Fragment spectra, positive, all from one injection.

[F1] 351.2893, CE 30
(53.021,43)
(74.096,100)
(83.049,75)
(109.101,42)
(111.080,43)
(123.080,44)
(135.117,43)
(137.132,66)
Tentative composition C22H39O3+. A better scan would help confirm this. The spectrum may be mixed. Observed at 2.2 min.
Peaks:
- m/z 83.049 C5H7O+
- m/z 109.101 C8H13+
- m/z 111.080 C7H11O+
- m/z 123.080 C8H11O+
- m/z 135.117 C10H15+
- m/z 137.132 C10H17+
Possible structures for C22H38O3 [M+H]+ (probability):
- 0.11 O=C(CC1CCC(C2CCC(CO)CC2)CC1)OCC1CCCCC1
- 0.06 4-hydroxy-6-heptadecylpyran-2-one, CCCCCCCCCCCCCCCCCc1cc(O)cc(=O)o1
- 0.06 CC1CCC(OCC2CCC(CCC3CCC(C)C(=O)O3)CC2)CC1
- 0.05 CC1CCC(OCC2CCC(CCC3CCC(C)OC3=O)CC2)CC1
- 0.72 not listed

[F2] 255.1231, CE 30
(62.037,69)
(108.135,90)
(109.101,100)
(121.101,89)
Tentative composition C13H19O5+. A better scan would help confirm this. The spectrum may be mixed. Observed at 2.2 min.
Peaks:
- m/z 109.101 C8H13+ (C5H6O5 lost)
- m/z 121.101 C9H13+ (C4H6O5 lost)

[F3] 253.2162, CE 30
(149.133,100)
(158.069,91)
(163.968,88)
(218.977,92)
Tentative composition C16H29O2+. A better scan would help confirm this. The spectrum may be mixed. Observed at 2.2 min.

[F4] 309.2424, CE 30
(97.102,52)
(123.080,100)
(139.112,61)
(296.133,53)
Tentative composition C19H33O3+. The spectrum may be mixed. Observed at 2.2 min.
Peaks:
- m/z 123.080 C8H11O+ (C11H22O2 lost)
- m/z 139.112 C9H15O+ (C10H18O2 lost)
Possible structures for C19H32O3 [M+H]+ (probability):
- 0.17 3-Methyl-5-propyl-2-furanundecanoic acid, CCCc1cc(C)c(CCCCCCCCCCC(=O)O)o1
- 0.83 not listed

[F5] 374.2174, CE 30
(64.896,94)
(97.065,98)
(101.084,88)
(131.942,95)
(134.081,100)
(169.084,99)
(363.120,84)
Tentative composition C18H32NO7+. Another ion of the same compound would help confirm this. The spectrum may be mixed. Observed at 2.2 min.

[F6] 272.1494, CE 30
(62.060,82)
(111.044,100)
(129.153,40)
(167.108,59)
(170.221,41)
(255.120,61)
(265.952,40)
Composition C13H22NO5+; not identified further. A better scan would help confirm this. The spectrum may be mixed. Observed at 2.2 min.

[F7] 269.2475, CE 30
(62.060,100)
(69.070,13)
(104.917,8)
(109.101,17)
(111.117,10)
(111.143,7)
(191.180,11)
Tentative composition C17H33O2+. A better scan would help confirm this. Much of the strong signal is not assigned to this ion. The spectrum may be mixed. Observed at 2.2 min.

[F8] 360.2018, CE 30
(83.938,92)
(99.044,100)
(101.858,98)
Tentative composition C17H30NO7+. A better scan would help confirm this. The spectrum may be mixed. Observed at 2.2 min.

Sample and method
Organism: Caenorhabditis elegans
Instrument: Thermo Orbitrap ID-X Tribrid
This injection: medium: NGM plates with OP50, 51 mM NaCl; method: positive mode lipidomics, C18; material: whole worms (day 1 adults); time: day 1 adult; genotype: osm-8(dr170) mutant; sample source: C.Elegans tissue
Study: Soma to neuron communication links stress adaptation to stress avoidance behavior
